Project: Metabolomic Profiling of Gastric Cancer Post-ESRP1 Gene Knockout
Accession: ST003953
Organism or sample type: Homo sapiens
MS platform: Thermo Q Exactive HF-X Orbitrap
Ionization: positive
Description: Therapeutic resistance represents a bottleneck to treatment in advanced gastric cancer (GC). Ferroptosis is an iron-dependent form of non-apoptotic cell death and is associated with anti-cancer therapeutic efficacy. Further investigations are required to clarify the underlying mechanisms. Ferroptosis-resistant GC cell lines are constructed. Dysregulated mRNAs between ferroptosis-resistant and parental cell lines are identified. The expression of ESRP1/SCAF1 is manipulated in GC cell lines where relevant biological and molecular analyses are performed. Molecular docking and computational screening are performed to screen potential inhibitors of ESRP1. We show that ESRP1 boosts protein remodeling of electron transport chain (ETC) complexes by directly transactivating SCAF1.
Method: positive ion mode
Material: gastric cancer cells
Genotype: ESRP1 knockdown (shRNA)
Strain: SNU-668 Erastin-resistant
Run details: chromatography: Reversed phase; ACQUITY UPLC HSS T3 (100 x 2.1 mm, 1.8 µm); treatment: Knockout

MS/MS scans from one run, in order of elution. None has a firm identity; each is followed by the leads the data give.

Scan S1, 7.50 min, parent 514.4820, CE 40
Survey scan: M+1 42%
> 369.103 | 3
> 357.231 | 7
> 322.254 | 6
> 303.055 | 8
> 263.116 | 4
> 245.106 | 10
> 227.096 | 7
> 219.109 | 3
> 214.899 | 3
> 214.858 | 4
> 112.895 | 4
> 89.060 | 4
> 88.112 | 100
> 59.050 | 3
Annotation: Low-mass fragments fit 88.112 C5H14N+. Candidate ion formulas, none certain: C31H64NO4+ 0.28. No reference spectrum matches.

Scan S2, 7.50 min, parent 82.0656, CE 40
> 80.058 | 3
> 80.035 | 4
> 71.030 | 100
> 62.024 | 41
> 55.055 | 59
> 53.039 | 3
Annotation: Losses from the precursor: HCN to 55.055. Low-mass fragments fit 55.055 C4H7+. No formula scored well. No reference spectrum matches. The spectrum may be mixed.

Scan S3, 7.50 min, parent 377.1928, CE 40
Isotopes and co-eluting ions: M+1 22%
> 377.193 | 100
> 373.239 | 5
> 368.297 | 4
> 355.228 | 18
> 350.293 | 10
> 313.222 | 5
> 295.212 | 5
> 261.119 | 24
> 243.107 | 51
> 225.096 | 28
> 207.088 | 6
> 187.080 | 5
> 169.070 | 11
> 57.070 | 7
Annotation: Ion formula C16H34KO7+; adduct and structure open. This ion alone may not settle the call.

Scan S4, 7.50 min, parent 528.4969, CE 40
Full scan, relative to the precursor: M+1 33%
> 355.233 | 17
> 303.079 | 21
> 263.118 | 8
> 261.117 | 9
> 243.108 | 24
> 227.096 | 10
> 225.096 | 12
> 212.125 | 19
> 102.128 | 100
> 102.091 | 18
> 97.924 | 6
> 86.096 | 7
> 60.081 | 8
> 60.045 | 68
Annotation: Low-mass fragments fit 102.128 C6H16N+, 102.091 C5H12NO+, 86.096 C5H12N+, 60.081 C3H10N+, 60.045 C2H6NO+. Candidate ion formulas, none certain: C32H66NO4+ 0.78. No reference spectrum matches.

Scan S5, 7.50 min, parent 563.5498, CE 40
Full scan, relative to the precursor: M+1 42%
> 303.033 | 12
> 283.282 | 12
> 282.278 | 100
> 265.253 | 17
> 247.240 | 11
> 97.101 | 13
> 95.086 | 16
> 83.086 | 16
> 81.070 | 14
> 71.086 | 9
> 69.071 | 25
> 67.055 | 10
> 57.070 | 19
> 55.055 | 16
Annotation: Ion formula C36H71N2O2+; adduct and structure open. Likely class: Fatty Acyls.
Peaks:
m/z 55.055 C4H7+
m/z 57.070 C4H9+
m/z 67.055 C5H7+
m/z 69.071 C5H9+
m/z 71.086 C5H11+
m/z 81.070 C6H9+
m/z 83.086 C6H11+
m/z 95.086 C7H11+
m/z 97.101 C7H13+
m/z 265.253 C18H33O+

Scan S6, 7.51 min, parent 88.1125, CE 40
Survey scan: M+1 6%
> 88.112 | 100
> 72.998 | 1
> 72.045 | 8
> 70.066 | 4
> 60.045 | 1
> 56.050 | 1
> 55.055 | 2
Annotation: No formula scored well. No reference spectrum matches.

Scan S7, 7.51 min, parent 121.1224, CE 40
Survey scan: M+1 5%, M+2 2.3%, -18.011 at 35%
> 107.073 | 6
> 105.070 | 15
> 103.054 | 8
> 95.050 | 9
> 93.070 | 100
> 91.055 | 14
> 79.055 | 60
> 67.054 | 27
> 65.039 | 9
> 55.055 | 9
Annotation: No formula scored well. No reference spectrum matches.

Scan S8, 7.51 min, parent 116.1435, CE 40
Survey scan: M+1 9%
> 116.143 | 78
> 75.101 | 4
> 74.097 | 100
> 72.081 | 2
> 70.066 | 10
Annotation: Likely formula C7H17N ([M+H]+, ion C7H18N+).
Peaks:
m/z 74.097 C4H12N+ (C3H6 lost)
m/z 116.143 C7H18N+ precursor
Ranked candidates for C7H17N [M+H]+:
Butylisopropylamine, CCCCNC(C)C (0.17)
methanidyl(dipropyl)azanium, [CH2-][NH+](CCC)CCC (0.03)
not listed (0.80)

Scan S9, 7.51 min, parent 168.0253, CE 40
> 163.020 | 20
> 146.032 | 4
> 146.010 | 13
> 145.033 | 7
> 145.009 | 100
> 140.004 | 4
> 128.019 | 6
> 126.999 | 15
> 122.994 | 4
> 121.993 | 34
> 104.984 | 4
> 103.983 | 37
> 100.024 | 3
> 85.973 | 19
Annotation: Likely magnesium adduct ion: MgC4H6N3O3+.

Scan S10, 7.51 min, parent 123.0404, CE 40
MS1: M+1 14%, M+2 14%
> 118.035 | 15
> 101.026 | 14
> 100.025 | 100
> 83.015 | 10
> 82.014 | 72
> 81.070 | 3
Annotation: Likely magnesium adduct ion: MgC4H7N2O+.

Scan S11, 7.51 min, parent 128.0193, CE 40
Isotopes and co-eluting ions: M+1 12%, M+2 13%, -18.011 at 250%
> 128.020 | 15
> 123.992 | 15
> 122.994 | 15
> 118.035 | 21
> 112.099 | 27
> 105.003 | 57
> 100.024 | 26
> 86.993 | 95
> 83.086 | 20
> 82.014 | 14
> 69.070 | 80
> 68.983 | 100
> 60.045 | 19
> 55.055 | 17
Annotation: Likely magnesium adduct ion: MgC3H6NO3+.

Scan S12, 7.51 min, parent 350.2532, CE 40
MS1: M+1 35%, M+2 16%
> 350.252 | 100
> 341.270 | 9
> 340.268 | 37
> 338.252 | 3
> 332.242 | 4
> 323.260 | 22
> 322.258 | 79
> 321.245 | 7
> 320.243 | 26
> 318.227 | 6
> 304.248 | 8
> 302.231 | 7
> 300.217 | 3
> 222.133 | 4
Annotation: Losses from the precursor: CH2O to 320.243, CH2O2 to 304.248. No formula scored well. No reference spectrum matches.

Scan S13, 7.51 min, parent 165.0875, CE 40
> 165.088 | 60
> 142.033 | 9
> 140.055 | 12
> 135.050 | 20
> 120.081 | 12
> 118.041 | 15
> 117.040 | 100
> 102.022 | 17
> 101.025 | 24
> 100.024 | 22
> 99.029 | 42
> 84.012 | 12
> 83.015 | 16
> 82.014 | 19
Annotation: Likely magnesium adduct ion: MgC7H13N2O+.

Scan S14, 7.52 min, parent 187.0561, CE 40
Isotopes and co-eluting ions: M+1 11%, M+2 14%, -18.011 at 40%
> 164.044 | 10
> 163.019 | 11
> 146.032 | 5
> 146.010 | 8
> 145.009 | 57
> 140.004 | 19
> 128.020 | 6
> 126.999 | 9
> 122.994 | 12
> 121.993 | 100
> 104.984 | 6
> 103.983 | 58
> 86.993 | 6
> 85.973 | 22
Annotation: Likely magnesium adduct ion: MgC5H11N2O4+.

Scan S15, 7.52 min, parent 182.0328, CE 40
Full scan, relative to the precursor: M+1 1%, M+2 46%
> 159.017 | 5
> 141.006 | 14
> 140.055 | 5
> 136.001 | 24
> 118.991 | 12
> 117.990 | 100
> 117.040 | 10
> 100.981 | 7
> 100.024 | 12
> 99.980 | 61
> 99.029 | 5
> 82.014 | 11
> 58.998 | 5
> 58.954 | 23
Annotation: Likely magnesium adduct ion: MgC6H9N3Cl+.
